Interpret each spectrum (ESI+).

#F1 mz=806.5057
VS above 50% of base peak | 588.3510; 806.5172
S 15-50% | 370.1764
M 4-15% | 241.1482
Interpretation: C48H69N3NaO6+; most likely C48H69N3O6 as [M+Na]+. No structure assigned. Likely class: Benzene and substituted derivatives. A better scan would help confirm this. tR 14.3 min.
Assigned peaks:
- 588.3510 = C34H49N2NaO5+•
- 806.5172 = C48H69N3NaO6+ precursor
Ranked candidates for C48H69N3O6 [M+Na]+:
- Irganox 3114, CC(C)(C)c1cc(Cn2c(=O)n(Cc3cc(C(C)(C)C)c(O)c(C(C)(C)C)c3)c(=O)n(Cc3cc(C(C)(C)C)c(O)c(C(C)(C)C)c3)c2=O)cc(C(C)(C)C)c1O 0.30
- other 0.70

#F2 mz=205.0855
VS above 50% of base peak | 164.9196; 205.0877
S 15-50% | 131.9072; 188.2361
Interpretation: Tentative composition C12H13O3+. tR 14.4 min.

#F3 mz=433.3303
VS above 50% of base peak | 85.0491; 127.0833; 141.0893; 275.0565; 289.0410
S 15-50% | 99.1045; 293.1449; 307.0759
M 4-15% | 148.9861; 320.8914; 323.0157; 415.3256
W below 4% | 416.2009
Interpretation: Tentative composition C27H45O4+. A better scan would help confirm this. Much of the strong signal is not assigned to this ion. tR 14.4 min.

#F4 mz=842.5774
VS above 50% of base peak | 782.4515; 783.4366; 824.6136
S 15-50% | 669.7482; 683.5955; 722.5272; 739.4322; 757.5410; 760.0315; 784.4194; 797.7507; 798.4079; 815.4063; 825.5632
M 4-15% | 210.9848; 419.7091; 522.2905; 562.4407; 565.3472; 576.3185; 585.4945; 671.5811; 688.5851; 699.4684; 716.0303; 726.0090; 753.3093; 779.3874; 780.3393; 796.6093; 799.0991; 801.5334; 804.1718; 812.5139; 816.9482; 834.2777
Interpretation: Tentative composition C50H76N5O6+. Another ion of the same compound would help confirm this. tR 14.5 min.

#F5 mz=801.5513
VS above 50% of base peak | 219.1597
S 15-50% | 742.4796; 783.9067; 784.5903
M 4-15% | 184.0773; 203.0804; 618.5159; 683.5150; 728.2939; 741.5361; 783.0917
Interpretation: Tentatively Irganox 3114, CC(C)(C)c1cc(Cn2c(=O)n(Cc3cc(C(C)(C)C)c(O)c(C(C)(C)C)c3)c(=O)n(Cc3cc(C(C)(C)C)c(O)c(C(C)(C)C)c3)c2=O)cc(C(C)(C)C)c1O or a related isomer (C48H69N3O6, [M+NH4]+). A better scan would help confirm this. tR 14.5 min.
Assigned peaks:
- 683.5150 = C45H67N2O3+
- 742.4796 = C45H64N3O6+
Ranked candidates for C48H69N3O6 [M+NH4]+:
- Irganox 3114, CC(C)(C)c1cc(Cn2c(=O)n(Cc3cc(C(C)(C)C)c(O)c(C(C)(C)C)c3)c(=O)n(Cc3cc(C(C)(C)C)c(O)c(C(C)(C)C)c3)c2=O)cc(C(C)(C)C)c1O 0.28
- other 0.72

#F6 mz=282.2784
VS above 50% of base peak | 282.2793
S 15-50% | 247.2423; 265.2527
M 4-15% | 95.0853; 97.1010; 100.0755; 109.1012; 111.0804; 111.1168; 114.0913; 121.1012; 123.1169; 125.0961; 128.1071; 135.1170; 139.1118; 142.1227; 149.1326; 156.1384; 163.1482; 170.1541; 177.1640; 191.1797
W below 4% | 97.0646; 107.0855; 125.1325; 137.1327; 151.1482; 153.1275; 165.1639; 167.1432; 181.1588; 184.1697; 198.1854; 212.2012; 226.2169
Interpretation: Tentatively the lipid FA 18:1 amide (C18H35NO, [M+H]+). tR 14.7 min.
Assigned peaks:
- 95.0853 = C7H11+
- 97.0646 = C6H9O+
- 97.1010 = C7H13+
- 100.0755 = C5H10NO+
- 107.0855 = C8H11+
- 109.1012 = C8H13+
- 111.0804 = C7H11O+
- 111.1168 = C8H15+
- 114.0913 = C6H12NO+
- 121.1012 = C9H13+
- 123.1169 = C9H15+
- 125.0961 = C8H13O+
- 125.1325 = C9H17+
- 128.1071 = C7H14NO+
- 135.1170 = C10H15+
- 137.1327 = C10H17+
- 139.1118 = C9H15O+
- 142.1227 = C8H16NO+
- 149.1326 = C11H17+
- 151.1482 = C11H19+
- 153.1275 = C10H17O+
- 156.1384 = C9H18NO+
- 165.1639 = C12H21+
- 167.1432 = C11H19O+
- 170.1541 = C10H20NO+
- 181.1588 = C12H21O+
- 184.1697 = C11H22NO+
- 198.1854 = C12H24NO+
- 212.2012 = C13H26NO+
- 226.2169 = C14H28NO+
- 247.2423 = C18H31+
- 265.2527 = C18H33O+
- 282.2793 = C18H36NO+ precursor

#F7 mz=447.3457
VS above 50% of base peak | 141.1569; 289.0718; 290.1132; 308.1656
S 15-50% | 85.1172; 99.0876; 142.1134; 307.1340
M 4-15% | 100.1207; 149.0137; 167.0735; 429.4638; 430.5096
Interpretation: Tentative composition C28H47O4+. A better scan would help confirm this. Much of the strong signal is not assigned to this ion. tR 14.8 min.

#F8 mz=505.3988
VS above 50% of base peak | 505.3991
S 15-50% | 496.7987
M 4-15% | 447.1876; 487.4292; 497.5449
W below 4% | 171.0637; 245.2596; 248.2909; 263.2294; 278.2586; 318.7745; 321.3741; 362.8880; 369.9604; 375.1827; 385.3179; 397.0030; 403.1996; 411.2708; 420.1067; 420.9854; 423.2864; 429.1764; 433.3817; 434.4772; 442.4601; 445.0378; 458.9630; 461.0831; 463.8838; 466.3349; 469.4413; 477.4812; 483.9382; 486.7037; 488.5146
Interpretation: Tentative composition C30H53N2O4+. A better scan would help confirm this. tR 14.9 min.

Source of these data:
Source: Homo sapiens
Sample: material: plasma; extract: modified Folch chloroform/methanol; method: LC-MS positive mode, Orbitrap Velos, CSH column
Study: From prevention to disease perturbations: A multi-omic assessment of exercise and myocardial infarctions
